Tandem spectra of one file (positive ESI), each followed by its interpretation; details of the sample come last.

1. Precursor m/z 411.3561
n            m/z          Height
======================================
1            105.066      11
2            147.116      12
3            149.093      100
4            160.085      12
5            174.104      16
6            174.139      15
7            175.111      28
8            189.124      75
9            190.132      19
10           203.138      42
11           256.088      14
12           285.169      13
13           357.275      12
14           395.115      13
A weak lead: FA 18:1 amide of lysine, C24H46N2O3, [M+H]+. It comes off at 9.1 min.
Fragment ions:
- 105.066 C3H9N2O2+
- 147.116 C11H15+
- 149.093 C5H13N2O3+
- 175.111 C12H15O+
- 189.124 C8H17N2O3+
- 203.138 C9H19N2O3+

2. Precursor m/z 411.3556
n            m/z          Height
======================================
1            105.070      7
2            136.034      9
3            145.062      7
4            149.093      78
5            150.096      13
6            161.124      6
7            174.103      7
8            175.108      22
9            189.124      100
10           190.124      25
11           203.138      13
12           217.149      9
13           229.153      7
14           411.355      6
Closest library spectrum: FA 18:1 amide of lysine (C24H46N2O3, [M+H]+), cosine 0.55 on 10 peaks; too weak to name it. Formula candidates: C24H47N2O3+ 0.21. By mass alone: 105.070 C8H9+. It comes off at 9.2 min.

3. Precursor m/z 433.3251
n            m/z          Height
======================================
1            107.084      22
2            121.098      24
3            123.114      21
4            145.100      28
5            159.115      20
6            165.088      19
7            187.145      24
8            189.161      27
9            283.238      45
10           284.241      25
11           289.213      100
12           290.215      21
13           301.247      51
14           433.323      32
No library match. No formula scored well. It comes off at 9.2 min.

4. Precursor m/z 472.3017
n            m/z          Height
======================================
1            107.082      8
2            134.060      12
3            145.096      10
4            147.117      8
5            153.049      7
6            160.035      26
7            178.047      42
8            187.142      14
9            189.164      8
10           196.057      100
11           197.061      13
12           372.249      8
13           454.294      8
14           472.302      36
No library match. No formula scored well. By mass alone: 147.117 C11H15+, 145.096 C6H13N2O2+. It comes off at 9.2 min.

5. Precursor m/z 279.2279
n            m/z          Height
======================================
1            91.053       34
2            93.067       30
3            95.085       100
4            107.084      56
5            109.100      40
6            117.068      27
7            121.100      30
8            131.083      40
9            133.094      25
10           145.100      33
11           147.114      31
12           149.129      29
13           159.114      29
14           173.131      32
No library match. No formula scored well. It comes off at 9.4 min.

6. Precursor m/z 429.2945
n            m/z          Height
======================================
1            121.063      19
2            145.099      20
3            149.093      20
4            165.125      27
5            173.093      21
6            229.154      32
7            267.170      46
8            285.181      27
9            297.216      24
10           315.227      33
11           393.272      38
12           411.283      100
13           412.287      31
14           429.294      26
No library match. No formula scored well. Precursor loses H2O to 411.283, 2 H2O to 393.272. It comes off at 9.4 min.

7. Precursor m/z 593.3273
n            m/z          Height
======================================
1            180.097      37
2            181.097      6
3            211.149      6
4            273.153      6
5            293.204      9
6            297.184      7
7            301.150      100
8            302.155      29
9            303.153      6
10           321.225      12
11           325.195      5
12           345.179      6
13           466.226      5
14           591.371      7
Best ion formula, uncertain: C33H45N4O6+. A better scan would help confirm this. It comes off at 9.8 min.
Fragment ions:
- 180.097 C5H14N3O4+
- 181.097 C9H13N2O2+
- 211.149 C16H19+
- 273.153 C11H21N4O4+
- 293.204 C13H29N2O5+
- 297.184 C20H25O2+
- 301.150 C12H21N4O5+
- 325.195 C25H25+
Structure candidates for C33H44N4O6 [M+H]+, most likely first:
- 29% Urobilinogen, CCC1=C(C)C(Cc2[nH]c(Cc3[nH]c(CC4NC(=O)C(C)=C4CC)c(C)c3CCC(=O)O)c(CCC(=O)O)c2C)NC1=O
- 71% other

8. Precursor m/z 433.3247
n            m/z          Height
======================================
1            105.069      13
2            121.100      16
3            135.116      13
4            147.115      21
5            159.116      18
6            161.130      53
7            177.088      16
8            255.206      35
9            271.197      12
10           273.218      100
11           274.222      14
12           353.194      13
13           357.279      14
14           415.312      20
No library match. No formula scored well. Precursor loses H2O to 415.312. By mass alone: 135.116 C10H15+. It comes off at 9.8 min.

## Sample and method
Listed for the study as a whole: Homo sapiens, Rattus norvegicus
Acquired on: maXis
Preparation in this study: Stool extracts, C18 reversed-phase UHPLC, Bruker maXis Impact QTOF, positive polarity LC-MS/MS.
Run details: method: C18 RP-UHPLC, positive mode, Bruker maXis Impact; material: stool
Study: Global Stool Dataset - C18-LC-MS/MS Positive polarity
